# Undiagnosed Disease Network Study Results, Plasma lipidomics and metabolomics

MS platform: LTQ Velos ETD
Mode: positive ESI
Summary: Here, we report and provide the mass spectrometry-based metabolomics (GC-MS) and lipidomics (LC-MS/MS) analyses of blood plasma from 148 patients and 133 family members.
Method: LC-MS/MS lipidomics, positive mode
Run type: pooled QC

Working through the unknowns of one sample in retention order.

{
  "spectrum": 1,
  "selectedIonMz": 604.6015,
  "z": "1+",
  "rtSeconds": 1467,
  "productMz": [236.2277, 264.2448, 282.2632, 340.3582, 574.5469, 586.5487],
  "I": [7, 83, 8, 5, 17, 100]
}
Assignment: Ion formula C40H78NO2+; adduct and structure open. A better scan would help confirm this. Some main peaks are unassigned, so the spectrum may be mixed.

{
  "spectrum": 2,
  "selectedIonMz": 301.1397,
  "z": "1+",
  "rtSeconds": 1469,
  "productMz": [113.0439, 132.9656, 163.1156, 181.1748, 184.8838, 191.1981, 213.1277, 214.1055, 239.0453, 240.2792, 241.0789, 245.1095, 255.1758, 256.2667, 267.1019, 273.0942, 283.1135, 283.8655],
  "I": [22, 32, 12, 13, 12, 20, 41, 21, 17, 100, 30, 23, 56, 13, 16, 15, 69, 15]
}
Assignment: Ion formula C16H22NaO4+; adduct and structure open. This ion alone may not settle the call.

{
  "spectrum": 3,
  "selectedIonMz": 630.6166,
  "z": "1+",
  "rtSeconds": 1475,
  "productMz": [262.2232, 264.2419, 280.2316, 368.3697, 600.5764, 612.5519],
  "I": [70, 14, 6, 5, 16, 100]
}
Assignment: Best ion formula, uncertain: C42H80NO2+. A better scan would help confirm this. Some main peaks are unassigned, so the spectrum may be mixed.

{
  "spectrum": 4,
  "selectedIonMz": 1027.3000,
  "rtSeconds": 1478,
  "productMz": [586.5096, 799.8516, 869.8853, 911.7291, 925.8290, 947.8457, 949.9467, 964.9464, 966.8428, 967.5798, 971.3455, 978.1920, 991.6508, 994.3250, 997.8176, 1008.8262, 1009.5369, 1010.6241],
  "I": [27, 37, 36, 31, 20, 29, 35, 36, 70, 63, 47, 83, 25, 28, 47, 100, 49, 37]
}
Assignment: Reads as siloxane background ion. A better scan would help confirm this. (p = 0.93)

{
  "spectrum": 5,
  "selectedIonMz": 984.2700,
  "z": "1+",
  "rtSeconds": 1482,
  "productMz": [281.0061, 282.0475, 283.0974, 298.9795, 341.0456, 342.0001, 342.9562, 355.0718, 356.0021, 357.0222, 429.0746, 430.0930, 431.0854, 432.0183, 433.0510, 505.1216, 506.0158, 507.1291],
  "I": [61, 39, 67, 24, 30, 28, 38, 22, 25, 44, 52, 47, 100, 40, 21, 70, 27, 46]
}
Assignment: Reads as siloxane background ion. A better scan would help confirm this. (p = 0.93)

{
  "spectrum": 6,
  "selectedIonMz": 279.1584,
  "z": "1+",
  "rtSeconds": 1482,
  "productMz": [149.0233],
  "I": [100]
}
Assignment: Likely formula C16H22O4 ([M+H]+, ion C16H23O4+). Class: Benzene and substituted derivatives. (p = 0.88).
Candidates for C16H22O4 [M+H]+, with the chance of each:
- Dibutyl phthalate, CCCCOC(=O)c1ccccc1C(=O)OCCCC 0.29
- Diisobutyl phthalate, CC(C)COC(=O)c1ccccc1C(=O)OCC(C)C 0.08
- Octyl hydrogen phthalate, CCCCCCCCOC(=O)c1ccccc1C(=O)O 0.07
- none of these 0.56
Peaks:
- 149.0233 C8H5O3+

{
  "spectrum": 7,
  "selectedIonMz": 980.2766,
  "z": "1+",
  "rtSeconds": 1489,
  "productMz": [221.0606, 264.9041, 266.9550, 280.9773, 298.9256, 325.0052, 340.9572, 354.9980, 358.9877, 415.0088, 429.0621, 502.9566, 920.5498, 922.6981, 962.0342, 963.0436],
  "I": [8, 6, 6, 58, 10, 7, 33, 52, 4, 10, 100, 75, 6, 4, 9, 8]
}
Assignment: Reads as siloxane background ion. A better scan would help confirm this. (p = 0.93)

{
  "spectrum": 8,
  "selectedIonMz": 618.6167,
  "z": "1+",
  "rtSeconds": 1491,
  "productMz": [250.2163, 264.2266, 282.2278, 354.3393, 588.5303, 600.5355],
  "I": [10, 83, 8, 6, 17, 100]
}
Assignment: Ion formula C41H80NO2+; adduct and structure open. A better scan would help confirm this. Some main peaks are unassigned, so the spectrum may be mixed.

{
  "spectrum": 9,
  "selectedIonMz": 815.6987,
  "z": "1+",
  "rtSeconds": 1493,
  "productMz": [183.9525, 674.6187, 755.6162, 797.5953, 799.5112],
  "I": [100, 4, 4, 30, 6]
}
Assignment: Ion formula C47H96N2O6P+; adduct and structure open. A better scan would help confirm this. Some main peaks are unassigned, so the spectrum may be mixed.

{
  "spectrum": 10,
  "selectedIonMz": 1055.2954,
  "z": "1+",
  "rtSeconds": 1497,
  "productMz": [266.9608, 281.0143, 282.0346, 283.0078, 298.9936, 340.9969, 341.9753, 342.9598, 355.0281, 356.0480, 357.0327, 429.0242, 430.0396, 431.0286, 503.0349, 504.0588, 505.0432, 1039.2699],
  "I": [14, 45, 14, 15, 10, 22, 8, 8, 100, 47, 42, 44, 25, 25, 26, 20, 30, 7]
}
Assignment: Reads as siloxane background ion. A better scan would help confirm this. (p = 0.93)

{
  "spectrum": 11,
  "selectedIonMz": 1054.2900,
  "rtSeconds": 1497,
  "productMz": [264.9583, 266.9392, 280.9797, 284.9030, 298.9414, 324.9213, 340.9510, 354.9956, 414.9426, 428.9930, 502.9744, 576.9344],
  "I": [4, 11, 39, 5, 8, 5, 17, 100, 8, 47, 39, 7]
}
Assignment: Reads as siloxane background ion. A better scan would help confirm this. (p = 0.93)

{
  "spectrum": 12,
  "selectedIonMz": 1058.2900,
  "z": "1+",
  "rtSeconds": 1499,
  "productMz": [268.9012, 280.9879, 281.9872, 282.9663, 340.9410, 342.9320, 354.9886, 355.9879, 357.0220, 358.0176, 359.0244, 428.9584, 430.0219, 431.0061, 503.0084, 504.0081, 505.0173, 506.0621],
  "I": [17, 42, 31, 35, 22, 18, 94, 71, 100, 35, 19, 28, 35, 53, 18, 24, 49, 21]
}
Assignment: Reads as siloxane background ion. A better scan would help confirm this. (p = 0.93)

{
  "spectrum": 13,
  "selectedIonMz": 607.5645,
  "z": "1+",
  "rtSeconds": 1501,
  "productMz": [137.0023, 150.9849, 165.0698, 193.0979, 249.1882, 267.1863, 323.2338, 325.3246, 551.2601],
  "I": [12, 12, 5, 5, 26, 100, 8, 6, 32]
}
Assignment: Ion formula C39H75O4+; adduct and structure open. A better scan would help confirm this.

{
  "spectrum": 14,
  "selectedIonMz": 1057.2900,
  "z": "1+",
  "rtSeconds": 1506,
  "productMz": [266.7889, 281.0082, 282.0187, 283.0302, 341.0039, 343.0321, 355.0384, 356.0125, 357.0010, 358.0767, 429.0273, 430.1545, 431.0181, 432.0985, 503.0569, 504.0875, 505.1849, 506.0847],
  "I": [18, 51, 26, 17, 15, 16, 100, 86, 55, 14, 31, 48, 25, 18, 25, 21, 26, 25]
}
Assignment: Reads as siloxane background ion. A better scan would help confirm this. (p = 0.93)

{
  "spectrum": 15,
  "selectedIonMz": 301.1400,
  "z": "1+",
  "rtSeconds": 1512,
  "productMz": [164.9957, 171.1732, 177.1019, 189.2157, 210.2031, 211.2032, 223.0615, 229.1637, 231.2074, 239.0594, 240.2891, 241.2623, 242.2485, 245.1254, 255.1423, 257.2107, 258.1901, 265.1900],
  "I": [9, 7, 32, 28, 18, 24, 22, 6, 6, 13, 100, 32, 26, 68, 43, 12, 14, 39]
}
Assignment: Ion formula C16H22NaO4+; adduct and structure open. This ion alone may not settle the call.
